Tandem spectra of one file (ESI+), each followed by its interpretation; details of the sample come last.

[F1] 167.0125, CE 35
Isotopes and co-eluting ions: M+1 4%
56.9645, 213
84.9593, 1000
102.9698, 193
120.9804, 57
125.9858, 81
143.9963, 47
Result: Likely inorganic or metal-containing ion. Elutes at 14.9 min.

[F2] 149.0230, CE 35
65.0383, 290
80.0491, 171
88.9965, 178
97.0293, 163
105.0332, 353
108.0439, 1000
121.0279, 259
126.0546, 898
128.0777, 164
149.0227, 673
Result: The ion is C8H5O3+. Some main peaks are unassigned, so the spectrum may be mixed. The spectrum may be mixed. Elutes at 14.9 min.

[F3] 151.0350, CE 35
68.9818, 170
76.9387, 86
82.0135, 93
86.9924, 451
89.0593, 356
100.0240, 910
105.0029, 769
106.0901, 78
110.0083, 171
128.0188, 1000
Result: Probably not a sample metabolite as such: magnesium adduct ion, MgC5H7N2O2+. The spectrum may be mixed. Elutes at 14.9 min.

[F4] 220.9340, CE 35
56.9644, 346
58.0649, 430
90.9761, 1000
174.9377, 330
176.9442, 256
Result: Likely inorganic or metal-containing ion. Elutes at 14.9 min.

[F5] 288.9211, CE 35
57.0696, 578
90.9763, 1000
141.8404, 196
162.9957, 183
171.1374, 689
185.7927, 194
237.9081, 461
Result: No annotation. Elutes at 14.9 min.

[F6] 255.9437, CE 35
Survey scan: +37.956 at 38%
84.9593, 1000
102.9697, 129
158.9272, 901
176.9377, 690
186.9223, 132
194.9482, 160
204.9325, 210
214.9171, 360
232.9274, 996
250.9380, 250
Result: Likely inorganic or metal-containing ion. Elutes at 15.0 min.

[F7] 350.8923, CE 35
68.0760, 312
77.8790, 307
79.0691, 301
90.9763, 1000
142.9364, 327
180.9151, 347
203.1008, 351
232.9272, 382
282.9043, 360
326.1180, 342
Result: Likely inorganic or metal-containing ion. This scan alone may not settle the call. Elutes at 15.0 min.

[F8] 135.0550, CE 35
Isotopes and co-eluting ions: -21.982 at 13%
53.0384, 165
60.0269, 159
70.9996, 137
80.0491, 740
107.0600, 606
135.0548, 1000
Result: Ion C7H7N2O+, likely [M+H]+ of C7H6N2O; structure open. Elutes at 15.0 min.
Possible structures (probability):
0.06 1,2-dihydropyrrolo[2,3-c]pyridin-3-one, O=C1CNc2cnccc21 as [M+H]+
0.04 3,5-diaminobenzoic acid, Nc1cc(N)cc(C(=O)O)c1 as [M+H-H2O]+
0.04 3-(1-methylimidazol-4-yl)prop-2-ynal, Cn1cnc(C#CC=O)c1 as [M+H]+
0.04 2,6-dihydropyrrolo[2,3-c]pyridin-7-one, O=c1[nH]ccc2c1=NCC=2 as [M+H]+
0.82 something else
Peak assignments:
53.0384 C4H5+
80.0491 C5H6N+
107.0600 C6H7N2+
135.0548 precursor

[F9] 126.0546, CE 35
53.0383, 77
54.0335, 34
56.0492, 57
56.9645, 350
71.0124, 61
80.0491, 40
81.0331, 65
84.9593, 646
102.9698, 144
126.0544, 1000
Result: The ion is C6H8NO2+. Some main peaks are unassigned, so the spectrum may be mixed. The spectrum may be mixed. Elutes at 15.0 min.

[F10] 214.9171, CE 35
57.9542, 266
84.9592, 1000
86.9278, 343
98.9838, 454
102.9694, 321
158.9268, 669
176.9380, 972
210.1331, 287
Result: Likely inorganic or metal-containing ion. Elutes at 15.0 min.

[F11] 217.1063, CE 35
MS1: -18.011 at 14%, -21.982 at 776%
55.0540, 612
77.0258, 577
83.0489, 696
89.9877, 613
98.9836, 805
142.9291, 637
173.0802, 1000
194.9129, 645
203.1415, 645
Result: Ion formula probably C10H17O5+. This scan alone may not settle the call. Some main peaks are unassigned, so the spectrum may be mixed. Elutes at 15.0 min.

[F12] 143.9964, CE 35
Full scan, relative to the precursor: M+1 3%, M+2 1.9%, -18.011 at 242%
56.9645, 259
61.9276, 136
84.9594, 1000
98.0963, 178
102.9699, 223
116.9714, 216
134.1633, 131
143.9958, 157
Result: Likely inorganic or metal-containing ion. Elutes at 15.0 min.

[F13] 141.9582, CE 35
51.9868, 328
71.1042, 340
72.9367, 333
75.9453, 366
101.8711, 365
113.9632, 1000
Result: Likely inorganic or metal-containing ion. Elutes at 15.0 min.

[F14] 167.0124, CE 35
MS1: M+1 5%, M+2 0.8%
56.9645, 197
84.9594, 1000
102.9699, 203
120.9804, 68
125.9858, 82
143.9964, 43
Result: Likely inorganic or metal-containing ion. Elutes at 15.0 min.

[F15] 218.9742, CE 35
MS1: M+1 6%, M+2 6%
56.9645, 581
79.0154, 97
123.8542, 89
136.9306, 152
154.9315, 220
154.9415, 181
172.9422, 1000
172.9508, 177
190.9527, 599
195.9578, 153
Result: Likely inorganic or metal-containing ion. Elutes at 15.0 min.

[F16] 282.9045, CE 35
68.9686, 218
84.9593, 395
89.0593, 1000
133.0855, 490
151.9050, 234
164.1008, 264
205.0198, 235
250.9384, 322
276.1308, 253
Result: No confident match or formula. Elutes at 15.0 min.

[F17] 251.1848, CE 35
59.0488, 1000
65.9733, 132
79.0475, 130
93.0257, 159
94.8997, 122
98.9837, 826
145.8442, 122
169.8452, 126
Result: The ion is C12H27O5+. This scan alone may not settle the call. Some main peaks are unassigned, so the spectrum may be mixed. The spectrum may be mixed. Elutes at 15.0 min.

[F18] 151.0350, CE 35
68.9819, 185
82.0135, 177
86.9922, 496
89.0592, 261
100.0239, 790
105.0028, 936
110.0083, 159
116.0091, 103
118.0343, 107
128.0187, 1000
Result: Probably not a sample metabolite as such: magnesium adduct ion, MgC5H7N2O2+. The spectrum may be mixed. Elutes at 15.0 min.

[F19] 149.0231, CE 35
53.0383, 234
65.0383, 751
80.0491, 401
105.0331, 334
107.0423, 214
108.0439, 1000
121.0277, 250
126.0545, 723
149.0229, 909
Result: The ion is C8H5O3+. The spectrum may be mixed. Elutes at 15.0 min.

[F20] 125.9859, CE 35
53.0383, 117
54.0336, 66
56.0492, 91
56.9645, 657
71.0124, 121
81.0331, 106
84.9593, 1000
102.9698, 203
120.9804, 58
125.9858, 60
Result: Probably not a sample metabolite as such: calcium adduct ion, CaC3H4NO2+. The spectrum may be mixed. Elutes at 15.0 min.

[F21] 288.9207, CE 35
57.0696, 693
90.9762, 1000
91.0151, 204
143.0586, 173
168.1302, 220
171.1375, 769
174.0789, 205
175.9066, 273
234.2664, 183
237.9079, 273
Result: No annotation. Elutes at 15.0 min.

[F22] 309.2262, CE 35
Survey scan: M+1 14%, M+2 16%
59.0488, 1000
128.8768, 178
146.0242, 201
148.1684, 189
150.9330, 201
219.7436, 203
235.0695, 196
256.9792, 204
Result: [M+H]+ of C15H32O6; best candidate, uncertain: PPG (5), CC(O)COC(C)COC(C)COC(C)COC(C)CO. Some main peaks are unassigned, so the spectrum may be mixed. Elutes at 15.0 min.

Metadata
Source: Homo sapiens
Instrument: Obitrap ID-X Tribrid
Sample metadata: clinical group: deceased body donor; material: tibial bone; time: 2-10 days (fresh, pre-placement); decomposition stage: Fresh; method: HILIC, positive ESI, metabolomics
Dataset: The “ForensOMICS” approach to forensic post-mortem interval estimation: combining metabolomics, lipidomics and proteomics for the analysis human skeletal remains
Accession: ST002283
